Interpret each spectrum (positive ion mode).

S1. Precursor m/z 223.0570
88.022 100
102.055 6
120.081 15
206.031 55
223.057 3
[M+H]+ of C7H14N2O2S2; best candidate, uncertain: 2-amino-4-(dimethylcarbamothioylsulfanyl)butanoic acid, CN(C)C(=S)SCCC(N)C(=O)O. Likely class: Carboxylic acids and derivatives. Estimated probability 0.54. It comes off at 0.7 min.
Ranked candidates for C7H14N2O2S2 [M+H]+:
  54% 2-amino-4-(dimethylcarbamothioylsulfanyl)butanoic acid, CN(C)C(=S)SCCC(N)C(=O)O
  46% not listed
Annotated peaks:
  m/z 223.057 C7H15N2O2S2+ (precursor)
  m/z 206.031 C7H12NO2S2+
  m/z 102.055 C4H8NO2+
  m/z 88.022 C3H6NS+

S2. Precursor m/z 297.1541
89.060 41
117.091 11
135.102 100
Ion formula probably C12H25O8+. Estimated probability 0.63. It comes off at 0.7 min.
Annotated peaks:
  m/z 135.102 C6H15O3+
  m/z 117.091 C6H13O2+
  m/z 89.060 C4H9O2+

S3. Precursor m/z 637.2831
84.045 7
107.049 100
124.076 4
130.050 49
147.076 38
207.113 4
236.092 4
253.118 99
Fragments with one fitting formula: 147.076 C5H11N2O3+, 130.050 C5H8NO3+, 107.049 C7H7O+, 84.045 C4H6NO+. Formula candidates: C27H45N2O15+ (score 0.29, explains 100%). It comes off at 0.5 min.

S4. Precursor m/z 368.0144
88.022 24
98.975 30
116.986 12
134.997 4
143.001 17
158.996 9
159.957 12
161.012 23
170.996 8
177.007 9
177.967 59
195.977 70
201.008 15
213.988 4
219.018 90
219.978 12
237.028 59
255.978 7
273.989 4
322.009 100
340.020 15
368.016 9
Mass differences fit CO to 340.020, CH2O2 to 322.009. It comes off at 0.6 min.

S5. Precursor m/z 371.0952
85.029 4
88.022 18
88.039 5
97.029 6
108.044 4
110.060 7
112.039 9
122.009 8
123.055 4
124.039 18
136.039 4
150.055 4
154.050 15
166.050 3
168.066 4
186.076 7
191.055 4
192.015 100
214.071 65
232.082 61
Fragments with one fitting formula: 154.050 C7H8NO3+, 124.039 C6H6NO2+, 112.039 C5H6NO2+, 110.060 C6H8NO+, 97.029 C5H5O2+. Formula candidates: C12H23N2O7S2+ (score 0.45, explains 100%). It comes off at 0.5 min.

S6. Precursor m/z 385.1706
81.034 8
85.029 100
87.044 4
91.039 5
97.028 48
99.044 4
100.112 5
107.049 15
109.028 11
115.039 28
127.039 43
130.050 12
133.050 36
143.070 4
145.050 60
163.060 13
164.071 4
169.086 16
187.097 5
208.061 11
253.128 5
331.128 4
C15H29O11+; most likely C15H28O11 as [M+H]+. No structure assigned. Estimated probability 0.73. It comes off at 0.5 min.
Annotated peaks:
  m/z 253.128 C10H21O7+
  m/z 187.097 C9H15O4+
  m/z 169.086 C9H13O3+
  m/z 163.060 C6H11O5+
  m/z 145.050 C6H9O4+
  m/z 143.070 C7H11O3+
  m/z 133.050 C5H9O4+
  m/z 127.039 C6H7O3+
  m/z 115.039 C5H7O3+
  m/z 109.028 C6H5O2+
  m/z 107.049 C7H7O+
  m/z 99.044 C5H7O2+
  m/z 97.028 C5H5O2+
  m/z 91.039 C3H7O3+
  m/z 85.029 C4H5O2+
  m/z 81.034 C5H5O+

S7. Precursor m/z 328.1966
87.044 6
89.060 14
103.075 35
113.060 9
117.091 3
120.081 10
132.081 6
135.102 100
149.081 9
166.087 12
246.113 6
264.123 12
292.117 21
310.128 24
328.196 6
Fragments with one fitting formula: 135.102 C6H15O3+, 120.081 C8H10N+, 113.060 C6H9O2+, 103.075 C5H11O2+, 89.060 C4H9O2+, 87.044 C4H7O2+. Formula candidates: C13H30NO8+ (score 0.36, explains 71%). It comes off at 0.7 min.

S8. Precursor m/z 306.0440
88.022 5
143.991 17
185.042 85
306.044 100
[M+Na]+ of C9H17NO5S2, probably CN(C)C(=S)SC1OC(CO)C(O)C(O)C1O. Estimated probability 0.75. It comes off at 0.6 min.
Ranked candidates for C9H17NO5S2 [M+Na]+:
  75% CN(C)C(=S)SC1OC(CO)C(O)C(O)C1O
  25% not listed
Annotated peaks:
  m/z 306.044 C9H17NNaO5S2+ (precursor)
  m/z 143.991 C3H7NNaS2+
  m/z 88.022 C3H6NS+

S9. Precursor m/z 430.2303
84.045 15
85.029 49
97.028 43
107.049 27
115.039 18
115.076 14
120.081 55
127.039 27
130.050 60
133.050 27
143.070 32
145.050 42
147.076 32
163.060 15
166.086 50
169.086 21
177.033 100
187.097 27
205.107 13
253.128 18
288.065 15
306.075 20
Ion formula probably C17H36NO11+. This scan alone may not settle the call. Estimated probability 0.66. It comes off at 0.5 min.
Annotated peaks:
  m/z 253.128 C10H21O7+
  m/z 205.107 C9H17O5+
  m/z 187.097 C9H15O4+
  m/z 169.086 C9H13O3+
  m/z 166.086 C9H12NO2+
  m/z 163.060 C6H11O5+
  m/z 145.050 C6H9O4+
  m/z 143.070 C7H11O3+
  m/z 133.050 C5H9O4+
  m/z 127.039 C6H7O3+
  m/z 115.076 C6H11O2+
  m/z 115.039 C5H7O3+
  m/z 107.049 C7H7O+
  m/z 97.028 C5H5O2+
  m/z 85.029 C4H5O2+

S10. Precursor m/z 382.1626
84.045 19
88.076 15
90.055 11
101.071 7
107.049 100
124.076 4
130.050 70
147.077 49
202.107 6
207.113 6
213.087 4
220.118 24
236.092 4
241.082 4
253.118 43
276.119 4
Ion formula probably C17H24N3O7+. Estimated probability 0.75. It comes off at 0.6 min.
Annotated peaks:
  m/z 253.118 C12H17N2O4+
  m/z 236.092 C12H14NO4+
  m/z 220.118 C9H18NO5+
  m/z 207.113 C11H15N2O2+
  m/z 202.107 C9H16NO4+
  m/z 147.077 C5H11N2O3+
  m/z 130.050 C5H8NO3+
  m/z 107.049 C7H7O+
  m/z 101.071 C4H9N2O+
  m/z 90.055 C3H8NO2+
  m/z 88.076 C4H10NO+
  m/z 84.045 C4H6NO+

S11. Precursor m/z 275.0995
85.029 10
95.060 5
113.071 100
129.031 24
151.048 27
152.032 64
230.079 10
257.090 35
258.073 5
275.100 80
Ion formula probably C12H16N2NaO4+. Estimated probability 0.54. It comes off at 0.6 min.
Ranked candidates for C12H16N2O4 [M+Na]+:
  21% NC(CCC(=O)NCc1ccccc1O)C(=O)O
  10% NC(CCC(=O)NCc1ccc(O)cc1)C(=O)O
  69% not listed
Annotated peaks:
  m/z 275.100 C12H16N2NaO4+ (precursor)
  m/z 258.073 C12H13NNaO4+
  m/z 257.090 C12H14N2NaO3+
  m/z 230.079 C11H13NNaO3+
  m/z 152.032 C5H7NNaO3+
  m/z 151.048 C5H8N2NaO2+
  m/z 129.031 C7H6NaO+
  m/z 113.071 C5H9N2O+
  m/z 95.060 C5H7N2+
  m/z 85.029 C4H5O2+

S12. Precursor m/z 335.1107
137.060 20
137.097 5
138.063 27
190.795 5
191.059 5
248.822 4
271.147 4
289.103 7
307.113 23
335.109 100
Ion formula probably C15H20NaO7+. This scan alone may not settle the call. It comes off at 0.7 min.

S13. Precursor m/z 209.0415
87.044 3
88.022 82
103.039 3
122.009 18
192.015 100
[M+H]+ of C6H12N2O2S2, probably 2-amino-3-(dimethylcarbamothioylsulfanyl)propanoic acid, CN(C)C(=S)SCC(N)C(=O)O. Likely class: Carboxylic acids and derivatives. Estimated probability 0.75. It comes off at 0.6 min.
Ranked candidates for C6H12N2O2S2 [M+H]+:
  75% 2-amino-3-(dimethylcarbamothioylsulfanyl)propanoic acid, CN(C)C(=S)SCC(N)C(=O)O
  25% not listed
Annotated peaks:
  m/z 192.015 C6H10NO2S2+
  m/z 122.009 C3H8NS2+
  m/z 88.022 C3H6NS+

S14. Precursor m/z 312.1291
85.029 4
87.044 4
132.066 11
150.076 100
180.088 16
Mass differences fit C6H10O5 to 150.076, C6H12O6 to 132.066. Formula candidates: C11H22NO9+ (score 0.84, explains 74%). Assuming C11H22NO9+: peaks explained: 150.076 C5H12NO4+, 85.029 C4H5O2+. It comes off at 0.6 min.

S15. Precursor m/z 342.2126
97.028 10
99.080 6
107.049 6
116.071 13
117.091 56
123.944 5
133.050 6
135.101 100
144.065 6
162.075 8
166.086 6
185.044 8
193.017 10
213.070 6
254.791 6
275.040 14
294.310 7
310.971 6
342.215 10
Fragments with one fitting formula: 135.101 C6H15O3+, 117.091 C6H13O2+, 116.071 C5H10NO2+, 107.049 C7H7O+, 99.080 C6H11O+, 97.028 C5H5O2+. Formula candidates: C14H32NO8+ (score 0.41, explains 56%). It comes off at 0.6 min.

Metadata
Organism or sample type: Cucumis melo
Acquired on: Q Exactive
Preparation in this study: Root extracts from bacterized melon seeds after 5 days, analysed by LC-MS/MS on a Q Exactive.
Setting: root position: inicio
Time: 5 days
Material: seed root
Treatment: uninoculated control
Dataset: Bacterized roots 3
